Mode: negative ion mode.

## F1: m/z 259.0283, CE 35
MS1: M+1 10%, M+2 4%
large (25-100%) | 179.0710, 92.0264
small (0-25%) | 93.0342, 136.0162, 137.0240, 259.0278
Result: [M-H]- of C10H12O6S, probably propyl 4-hydroxybenzoate sulfate, CCCOC(=O)c1ccc(OS(=O)(=O)O)cc1. Class: Benzene and substituted derivatives. (p = 0.76). tR 632 s.
Chance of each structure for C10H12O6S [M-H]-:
  propyl 4-hydroxybenzoate sulfate, CCCOC(=O)c1ccc(OS(=O)(=O)O)cc1: 0.76
  other: 0.24
Peak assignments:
  92.0264 C6H4O-•
  93.0342 C6H5O- (C4H6O5S lost)
  136.0162 C7H4O3-•
  137.0240 C7H5O3- (C3H6O3S lost)
  179.0710 C10H11O3- (SO3 lost)
  259.0278 precursor

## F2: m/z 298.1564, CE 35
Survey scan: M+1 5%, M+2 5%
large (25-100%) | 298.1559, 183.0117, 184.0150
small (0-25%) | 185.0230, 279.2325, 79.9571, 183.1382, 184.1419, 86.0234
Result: Likely formula C16H26O3S ([M-H]-, ion C16H25O3S-). Class: Benzene and substituted derivatives. The selected precursor is its M+1 isotope peak. (p = 0.93). tR 633 s.

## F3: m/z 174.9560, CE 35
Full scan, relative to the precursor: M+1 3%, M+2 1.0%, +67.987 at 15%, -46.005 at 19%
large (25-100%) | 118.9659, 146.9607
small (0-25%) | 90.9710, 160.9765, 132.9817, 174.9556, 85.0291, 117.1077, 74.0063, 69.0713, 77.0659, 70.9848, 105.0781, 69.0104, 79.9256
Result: Reads as calcium adduct ion (CaC3H3O6-). (p = 0.89). tR 627 s.

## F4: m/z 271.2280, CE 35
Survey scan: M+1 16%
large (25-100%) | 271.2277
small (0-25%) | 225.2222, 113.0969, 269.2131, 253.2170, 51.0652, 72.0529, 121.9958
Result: Ion formula C16H31O3-; adduct and structure open. A better scan would help confirm this. (p = 0.91). tR 629 s.
Peak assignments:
  113.0969 C7H13O- (C9H18O2 lost)
  225.2222 C15H29O- (CH2O2 lost)
  253.2170 C16H29O2- (H2O lost)
  271.2277 precursor

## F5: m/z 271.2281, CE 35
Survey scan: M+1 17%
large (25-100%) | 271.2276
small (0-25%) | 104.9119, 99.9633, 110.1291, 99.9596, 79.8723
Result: Best ion formula, uncertain: C16H31O3-. tR 635 s.

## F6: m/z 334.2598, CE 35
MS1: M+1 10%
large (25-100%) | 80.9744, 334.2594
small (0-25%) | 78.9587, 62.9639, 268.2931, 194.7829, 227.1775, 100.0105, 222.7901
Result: Likely formula C18H39O3P ([M-H]-, ion C18H38O3P-). The selected precursor is its M+1 isotope peak. (p = 0.88). tR 629 s.

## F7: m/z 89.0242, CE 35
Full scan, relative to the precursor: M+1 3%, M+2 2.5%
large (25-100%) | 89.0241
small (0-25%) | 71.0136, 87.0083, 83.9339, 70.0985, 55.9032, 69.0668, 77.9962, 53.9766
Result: Best ion formula, uncertain: C3H5O3-. Possibly formed in the source. tR 627 s.

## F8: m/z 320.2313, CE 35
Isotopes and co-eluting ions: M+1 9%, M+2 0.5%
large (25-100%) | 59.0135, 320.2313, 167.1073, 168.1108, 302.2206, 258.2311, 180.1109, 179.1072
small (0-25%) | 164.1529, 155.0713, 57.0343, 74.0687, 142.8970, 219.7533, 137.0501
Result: Ion formula C20H31O3-; adduct and structure open. The selected precursor is its M+1 isotope peak. tR 634 s.

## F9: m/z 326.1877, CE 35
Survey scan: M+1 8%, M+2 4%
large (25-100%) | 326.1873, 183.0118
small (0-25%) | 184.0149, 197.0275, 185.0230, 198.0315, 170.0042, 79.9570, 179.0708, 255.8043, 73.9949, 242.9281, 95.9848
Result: [M-H]- of C18H30O3S; a weak lead is 4-dodecan-6-ylbenzenesulfonic acid, CCCCCCC(CCCCC)c1ccc(S(=O)(=O)O)cc1 or something close to it. Class: Benzene and substituted derivatives. The selected precursor is its M+1 isotope peak. (p = 0.51). tR 630 s.

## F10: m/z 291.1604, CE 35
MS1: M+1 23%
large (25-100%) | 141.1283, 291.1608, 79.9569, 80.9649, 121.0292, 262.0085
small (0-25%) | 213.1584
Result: Best ion formula, uncertain: C17H23O4-. tR 629 s.

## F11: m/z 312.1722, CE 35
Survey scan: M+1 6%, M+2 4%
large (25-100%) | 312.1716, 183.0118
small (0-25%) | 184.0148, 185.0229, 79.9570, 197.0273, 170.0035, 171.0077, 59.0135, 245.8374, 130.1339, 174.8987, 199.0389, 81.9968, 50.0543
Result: Likely formula C17H28O3S ([M-H]-, ion C17H27O3S-). Class: Benzene and substituted derivatives. The selected precursor is its M+1 isotope peak. (p = 0.93). tR 632 s.

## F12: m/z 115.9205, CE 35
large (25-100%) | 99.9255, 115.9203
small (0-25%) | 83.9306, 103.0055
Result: Reads as inorganic or metal-containing ion. A better scan would help confirm this. (p = 0.78). tR 634 s.

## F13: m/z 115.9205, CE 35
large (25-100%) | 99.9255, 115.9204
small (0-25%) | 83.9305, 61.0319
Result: Reads as inorganic or metal-containing ion. A better scan would help confirm this. (p = 0.78). tR 628 s.

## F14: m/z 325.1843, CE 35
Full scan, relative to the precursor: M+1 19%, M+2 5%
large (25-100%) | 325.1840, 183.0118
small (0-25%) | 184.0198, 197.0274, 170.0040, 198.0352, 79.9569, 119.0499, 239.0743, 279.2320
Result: [M-H]- of C18H30O3S; a weak lead is 4-dodecan-6-ylbenzenesulfonic acid, CCCCCCC(CCCCC)c1ccc(S(=O)(=O)O)cc1 or something close to it. Class: Benzene and substituted derivatives. (p = 0.52). tR 630 s.
Chance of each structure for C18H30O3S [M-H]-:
  4-dodecan-3-ylbenzenesulfonic acid, CCCCCCCCCC(CC)c1ccc(S(=O)(=O)O)cc1: 0.30
  4-dodecan-2-ylbenzenesulfonic acid, CCCCCCCCCCC(C)c1ccc(S(=O)(=O)O)cc1: 0.09
  4-dodecan-6-ylbenzenesulfonic acid, CCCCCCC(CCCCC)c1ccc(S(=O)(=O)O)cc1: 0.03
  4-(4,6,8-trimethylnonan-3-yl)benzenesulfonic acid, CCC(c1ccc(S(=O)(=O)O)cc1)C(C)CC(C)CC(C)C: 0.03
  other: 0.55
Peak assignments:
  183.0118 C8H7O3S- (C10H22 lost)
  184.0198 C8H8O3S-•
  197.0274 C9H9O3S- (C9H20 lost)
  325.1840 precursor

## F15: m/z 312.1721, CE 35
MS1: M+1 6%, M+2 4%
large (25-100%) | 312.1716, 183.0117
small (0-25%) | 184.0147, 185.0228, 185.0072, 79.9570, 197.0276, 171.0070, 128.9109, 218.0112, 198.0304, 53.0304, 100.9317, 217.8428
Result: Likely formula C17H28O3S ([M-H]-, ion C17H27O3S-). Class: Benzene and substituted derivatives. The selected precursor is its M+1 isotope peak. (p = 0.93). tR 627 s.

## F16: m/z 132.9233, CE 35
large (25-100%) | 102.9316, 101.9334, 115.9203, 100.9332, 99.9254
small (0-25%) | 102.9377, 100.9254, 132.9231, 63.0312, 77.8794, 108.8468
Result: Reads as inorganic or metal-containing ion. (p = 0.80). tR 631 s.

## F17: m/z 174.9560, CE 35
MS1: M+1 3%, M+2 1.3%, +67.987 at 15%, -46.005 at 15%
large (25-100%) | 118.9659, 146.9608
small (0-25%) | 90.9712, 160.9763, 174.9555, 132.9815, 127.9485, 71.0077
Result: Reads as calcium adduct ion (CaC3H3O6-). (p = 0.89). tR 633 s.

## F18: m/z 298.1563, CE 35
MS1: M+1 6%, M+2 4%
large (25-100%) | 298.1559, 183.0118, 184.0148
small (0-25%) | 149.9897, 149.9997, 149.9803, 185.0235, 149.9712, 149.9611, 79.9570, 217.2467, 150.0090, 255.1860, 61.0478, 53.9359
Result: Likely formula C16H26O3S ([M-H]-, ion C16H25O3S-). Class: Benzene and substituted derivatives. The selected precursor is its M+1 isotope peak. (p = 0.93). tR 628 s.

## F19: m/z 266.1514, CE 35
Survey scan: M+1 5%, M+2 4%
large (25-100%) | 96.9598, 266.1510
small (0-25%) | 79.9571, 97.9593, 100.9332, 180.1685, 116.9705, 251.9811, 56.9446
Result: [M-H]- of C12H26O4S; probably Dodecyl sulfate, CCCCCCCCCCCCOS(=O)(=O)O or a near isomer. Class: Organic sulfuric acids and derivatives. The selected precursor is its M+1 isotope peak. (p = 0.74). tR 630 s.

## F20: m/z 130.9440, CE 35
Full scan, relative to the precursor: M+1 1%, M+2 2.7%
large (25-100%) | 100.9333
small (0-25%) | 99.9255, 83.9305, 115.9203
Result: Reads as inorganic or metal-containing ion. (p = 0.80). tR 630 s.

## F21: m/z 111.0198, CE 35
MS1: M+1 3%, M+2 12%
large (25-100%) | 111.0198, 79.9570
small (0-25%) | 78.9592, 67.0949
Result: Reads as inorganic or metal-containing ion. A better scan would help confirm this. (p = 0.78). tR 629 s.

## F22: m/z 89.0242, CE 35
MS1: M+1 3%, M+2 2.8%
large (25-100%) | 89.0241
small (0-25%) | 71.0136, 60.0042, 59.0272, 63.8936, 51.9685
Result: Best ion formula, uncertain: C3H5O3-. Possibly formed in the source. tR 632 s.

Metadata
Organism: Homo sapiens
MS platform: Thermo Fusion Tribrid Orbitrap
Study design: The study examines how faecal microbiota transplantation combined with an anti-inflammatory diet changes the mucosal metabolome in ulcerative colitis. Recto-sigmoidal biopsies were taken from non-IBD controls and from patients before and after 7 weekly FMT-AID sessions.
Sample: clinical group: non-IBD control; material: colon biopsy; treatment: none (non-IBD control); chromatography: Reversed phase; ACQUITY UPLC CSH C18 (100 x 1 mm, 1.7 um); sample source: Biopsy
Study: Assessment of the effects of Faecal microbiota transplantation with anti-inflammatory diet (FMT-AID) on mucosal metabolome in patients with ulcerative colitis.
